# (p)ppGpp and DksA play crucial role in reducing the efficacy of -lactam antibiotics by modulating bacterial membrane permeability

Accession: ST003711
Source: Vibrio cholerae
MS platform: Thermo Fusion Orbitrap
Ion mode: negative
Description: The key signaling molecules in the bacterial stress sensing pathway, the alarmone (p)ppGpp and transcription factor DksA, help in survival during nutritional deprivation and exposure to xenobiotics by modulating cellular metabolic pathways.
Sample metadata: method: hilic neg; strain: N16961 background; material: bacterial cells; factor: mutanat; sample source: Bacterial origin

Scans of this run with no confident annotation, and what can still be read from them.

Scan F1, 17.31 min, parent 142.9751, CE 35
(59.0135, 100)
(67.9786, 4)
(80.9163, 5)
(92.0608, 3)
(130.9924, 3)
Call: Ion formula probably C2H4ClO5-. This ion alone may not settle the call. The spectrum may be mixed.

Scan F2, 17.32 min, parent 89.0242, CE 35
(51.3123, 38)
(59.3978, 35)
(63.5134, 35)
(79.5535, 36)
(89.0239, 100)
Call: Ion formula C3H5O3-; adduct and structure open. Possibly formed in the source.

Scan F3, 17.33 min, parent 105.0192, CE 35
(59.0135, 100) [C2H3O2- (loss of CH2O2)]
Call: Ion formula C3H5O4-; adduct and structure open. A better scan would help confirm this.

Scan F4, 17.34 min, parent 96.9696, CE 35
(52.8233, 10)
(60.9927, 100) [CHO3- (loss of HCl)]
(69.4973, 10)
(78.9587, 100) [CClO2- (loss of H2O)]
(83.8607, 11)
Call: Likely formula CH3ClO3 ([M-H]-, ion CH2ClO3-). A better scan would help confirm this.
Structure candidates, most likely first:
- chloromethanetriol, OC(O)(O)Cl as [M-H]-, p=28%
- Carbonic acid, O=C(O)O as [M+Cl]-, p=9%
- other, p=63%

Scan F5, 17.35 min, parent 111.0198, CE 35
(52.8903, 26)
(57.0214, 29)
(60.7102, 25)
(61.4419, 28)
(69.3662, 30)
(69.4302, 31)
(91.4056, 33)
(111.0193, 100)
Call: Ion formula probably C4H3N2O2-. A better scan would help confirm this. Some main peaks are unassigned, so the spectrum may be mixed.

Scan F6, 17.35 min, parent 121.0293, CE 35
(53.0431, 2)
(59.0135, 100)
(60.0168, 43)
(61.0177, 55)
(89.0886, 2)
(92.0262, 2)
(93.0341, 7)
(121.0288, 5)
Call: Likely formula C7H6O2 ([M-H]-, ion C7H5O2-).

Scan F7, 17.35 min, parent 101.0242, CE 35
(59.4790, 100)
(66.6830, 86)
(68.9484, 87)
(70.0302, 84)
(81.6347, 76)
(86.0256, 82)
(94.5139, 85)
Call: Ion formula C4H5O3-; adduct and structure open. A better scan would help confirm this. Some main peaks are unassigned, so the spectrum may be mixed.

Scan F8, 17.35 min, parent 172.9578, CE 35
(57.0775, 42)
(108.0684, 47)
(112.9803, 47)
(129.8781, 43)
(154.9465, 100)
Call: Likely inorganic or metal-containing ion.

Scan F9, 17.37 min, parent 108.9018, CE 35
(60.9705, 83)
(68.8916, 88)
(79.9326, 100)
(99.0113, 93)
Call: Likely inorganic or metal-containing ion.

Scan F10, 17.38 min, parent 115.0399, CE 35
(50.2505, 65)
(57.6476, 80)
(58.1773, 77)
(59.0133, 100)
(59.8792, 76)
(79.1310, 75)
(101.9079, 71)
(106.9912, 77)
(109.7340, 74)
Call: Ion formula probably C5H7O3-. Some main peaks are unassigned, so the spectrum may be mixed. The spectrum may be mixed.

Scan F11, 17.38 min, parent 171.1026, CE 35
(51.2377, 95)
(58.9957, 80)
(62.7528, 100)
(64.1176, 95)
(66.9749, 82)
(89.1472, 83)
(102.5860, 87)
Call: Ion formula probably C9H15O3-. A better scan would help confirm this. Some main peaks are unassigned, so the spectrum may be mixed.

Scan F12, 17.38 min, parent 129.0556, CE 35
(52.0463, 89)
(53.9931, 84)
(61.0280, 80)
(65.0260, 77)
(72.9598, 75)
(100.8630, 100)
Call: Ion formula probably C6H9O3-. A better scan would help confirm this. Some main peaks are unassigned, so the spectrum may be mixed.

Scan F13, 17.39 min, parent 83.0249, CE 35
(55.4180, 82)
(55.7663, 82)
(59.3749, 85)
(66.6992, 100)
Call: Ion formula probably C3H3N2O-. A better scan would help confirm this. Some main peaks are unassigned, so the spectrum may be mixed.

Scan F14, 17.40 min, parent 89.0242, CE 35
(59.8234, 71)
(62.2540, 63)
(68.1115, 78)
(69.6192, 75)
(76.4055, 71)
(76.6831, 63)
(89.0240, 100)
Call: Ion formula C3H5O3-; adduct and structure open. Possibly formed in the source. Some main peaks are unassigned, so the spectrum may be mixed.

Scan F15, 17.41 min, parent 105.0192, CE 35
(59.0135, 100) [C2H3O2- (loss of CH2O2)]
Call: Ion formula probably C3H5O4-.

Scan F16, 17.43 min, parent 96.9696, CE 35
(60.4291, 12)
(60.9928, 97) [CHO3- (loss of HCl)]
(65.8373, 10)
(73.1928, 10)
(78.9587, 100) [CClO2- (loss of H2O)]
(92.6841, 11)
Call: Likely formula CH3ClO3 ([M-H]-, ion CH2ClO3-). A better scan would help confirm this.
Structure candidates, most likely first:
- chloromethanetriol, OC(O)(O)Cl as [M-H]-, p=28%
- Carbonic acid, O=C(O)O as [M+Cl]-, p=9%
- other, p=63%

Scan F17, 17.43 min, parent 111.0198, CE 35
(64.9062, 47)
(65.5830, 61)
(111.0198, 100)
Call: Ion formula probably C4H3N2O2-. A better scan would help confirm this. Some main peaks are unassigned, so the spectrum may be mixed.

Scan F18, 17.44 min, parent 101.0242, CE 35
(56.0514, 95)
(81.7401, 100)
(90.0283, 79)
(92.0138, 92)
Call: Ion formula C4H5O3-; adduct and structure open. A better scan would help confirm this. Some main peaks are unassigned, so the spectrum may be mixed.

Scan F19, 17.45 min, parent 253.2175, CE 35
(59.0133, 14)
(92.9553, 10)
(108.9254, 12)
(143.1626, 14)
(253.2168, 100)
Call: Ion formula probably C16H29O2-.
